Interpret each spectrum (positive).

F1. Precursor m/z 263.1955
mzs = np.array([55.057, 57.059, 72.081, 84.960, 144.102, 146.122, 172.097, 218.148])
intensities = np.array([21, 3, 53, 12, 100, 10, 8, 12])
annotation = ["", "", "C4H10N+", "", "C7H14NO2+", "", "", ""]
Call: Tentative composition C12H27N2O4+. RT = 806 s

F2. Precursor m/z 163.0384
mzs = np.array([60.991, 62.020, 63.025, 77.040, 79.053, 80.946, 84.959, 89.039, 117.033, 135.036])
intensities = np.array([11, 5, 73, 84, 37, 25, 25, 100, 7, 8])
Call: Neutral losses: C2H2O3 to 89.039. Fragments with one fitting formula: 89.039 C7H5+. RT = 807 s

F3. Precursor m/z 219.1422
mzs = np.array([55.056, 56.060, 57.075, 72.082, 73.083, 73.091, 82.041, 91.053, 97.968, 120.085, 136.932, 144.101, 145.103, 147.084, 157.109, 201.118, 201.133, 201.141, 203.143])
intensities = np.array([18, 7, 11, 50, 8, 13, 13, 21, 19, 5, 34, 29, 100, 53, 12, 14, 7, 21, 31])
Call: Tentative composition C10H20NO4+. What was isolated is the M+1 isotope of that ion. RT = 807 s

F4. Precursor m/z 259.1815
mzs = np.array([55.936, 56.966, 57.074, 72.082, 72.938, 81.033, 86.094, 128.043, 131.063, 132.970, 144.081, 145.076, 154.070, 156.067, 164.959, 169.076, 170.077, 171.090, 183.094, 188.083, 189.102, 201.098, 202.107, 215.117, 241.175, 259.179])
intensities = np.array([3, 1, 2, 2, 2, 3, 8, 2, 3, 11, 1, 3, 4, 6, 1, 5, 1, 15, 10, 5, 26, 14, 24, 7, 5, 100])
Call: Fragments with one fitting formula: 145.076 C9H9N2+, 72.082 C4H10N+. RT = 807 s

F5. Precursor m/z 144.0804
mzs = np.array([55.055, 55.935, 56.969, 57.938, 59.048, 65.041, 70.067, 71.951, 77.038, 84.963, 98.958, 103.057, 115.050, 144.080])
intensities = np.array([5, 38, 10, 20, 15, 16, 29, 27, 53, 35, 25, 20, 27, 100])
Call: Tentative composition C10H10N+. Some main peaks are unassigned, so the spectrum may be mixed. RT = 809 s

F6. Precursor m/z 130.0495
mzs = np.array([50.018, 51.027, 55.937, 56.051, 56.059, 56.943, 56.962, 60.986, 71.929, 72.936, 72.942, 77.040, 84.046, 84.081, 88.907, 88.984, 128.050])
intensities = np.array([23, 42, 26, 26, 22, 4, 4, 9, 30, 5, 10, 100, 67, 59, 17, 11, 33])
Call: Ion formula C5H8NO3+; adduct and structure open. RT = 810 s

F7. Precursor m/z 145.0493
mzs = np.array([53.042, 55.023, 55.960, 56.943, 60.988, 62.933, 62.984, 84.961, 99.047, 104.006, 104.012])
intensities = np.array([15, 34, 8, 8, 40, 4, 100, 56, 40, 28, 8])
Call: Ion formula C6H9O4+; adduct and structure open. Some main peaks are unassigned, so the spectrum may be mixed. RT = 810 s

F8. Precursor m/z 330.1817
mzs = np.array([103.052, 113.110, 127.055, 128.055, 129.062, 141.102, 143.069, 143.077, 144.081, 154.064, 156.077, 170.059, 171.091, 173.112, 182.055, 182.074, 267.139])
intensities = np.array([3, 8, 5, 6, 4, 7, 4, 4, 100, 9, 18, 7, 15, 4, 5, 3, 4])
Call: Fragments with one fitting formula: 156.077 C6H10N3O2+, 144.081 C10H10N+, 127.055 C10H7+. RT = 811 s

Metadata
Source given for the study: vinegar
Acquired on: Agilent 5977B,  TripleTOF5600
Sample: material: commercial vinegar
Project: Comprehensive Metabolomic Comparison of Five Cereal Vinegars Using Non-Targeted and Chemical Isotope Labeling LC-MS Analysis
